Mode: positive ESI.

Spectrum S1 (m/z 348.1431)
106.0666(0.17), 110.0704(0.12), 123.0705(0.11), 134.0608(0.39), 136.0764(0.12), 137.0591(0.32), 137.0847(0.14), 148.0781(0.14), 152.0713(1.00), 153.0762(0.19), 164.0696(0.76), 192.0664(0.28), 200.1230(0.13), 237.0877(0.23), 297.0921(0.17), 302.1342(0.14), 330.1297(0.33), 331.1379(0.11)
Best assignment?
Main product ions: 152.0713 C8H10NO2+, 137.0591 C8H9O2+, 134.0608 C8H8NO+. C18H22NO6+; most likely C18H21NO6 as [M+H]+. No structure assigned. Elutes at 189 s.

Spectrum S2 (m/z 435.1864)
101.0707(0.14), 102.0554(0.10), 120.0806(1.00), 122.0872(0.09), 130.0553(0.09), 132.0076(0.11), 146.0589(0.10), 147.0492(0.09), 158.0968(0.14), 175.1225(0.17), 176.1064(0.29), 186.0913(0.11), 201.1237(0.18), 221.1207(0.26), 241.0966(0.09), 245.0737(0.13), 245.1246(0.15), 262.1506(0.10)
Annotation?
By mass alone: 158.0968 C11H12N+, 120.0806 C8H10N+, 102.0554 C4H8NO2+, 101.0707 C4H9N2O+. No confident formula. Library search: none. Elutes at 191 s.

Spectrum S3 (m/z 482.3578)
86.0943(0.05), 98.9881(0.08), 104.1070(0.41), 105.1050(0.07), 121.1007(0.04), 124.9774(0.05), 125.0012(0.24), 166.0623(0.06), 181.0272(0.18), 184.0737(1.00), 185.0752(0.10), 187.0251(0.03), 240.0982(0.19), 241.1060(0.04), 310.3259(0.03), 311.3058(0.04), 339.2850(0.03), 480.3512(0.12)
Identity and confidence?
A weak lead: LPC O-16:0, C24H52NO6P, [M+H]+. A better scan would help confirm this. (p = 0.52). Elutes at 412 s.

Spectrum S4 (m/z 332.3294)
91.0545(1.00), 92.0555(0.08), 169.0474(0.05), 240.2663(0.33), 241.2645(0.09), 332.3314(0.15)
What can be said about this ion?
[M]+ of C23H42N; a weak lead is Benzyl-dimethyl-tetradecylammonium, CCCCCCCCCCCCCC[N+](C)(C)Cc1ccccc1 or something close to it. (p = 0.58). Elutes at 566 s.
Ranked candidates: Benzyl-dimethyl-tetradecylammonium, CCCCCCCCCCCCCC[N+](C)(C)Cc1ccccc1 as [M]+ 0.58; Piptamine(antibiotic), CCCCCCCCCCCCCCCN(C)Cc1ccccc1 as [M+H]+ 0.08; N-benzylhexadecan-1-amine, CCCCCCCCCCCCCCCCNCc1ccccc1 as [M+H]+ 0.04; none of these 0.30

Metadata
Source: Mus musculus
Instrument: maXis
Preparation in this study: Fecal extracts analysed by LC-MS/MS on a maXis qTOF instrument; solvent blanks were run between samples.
Time: 24 hours
Material: feces
Treatment: antibiotics (ampicillin, vancomycin, neomycin, metronidazole) and bile acid gavage
Method: maXis qTOF, LC-MS/MS
Project: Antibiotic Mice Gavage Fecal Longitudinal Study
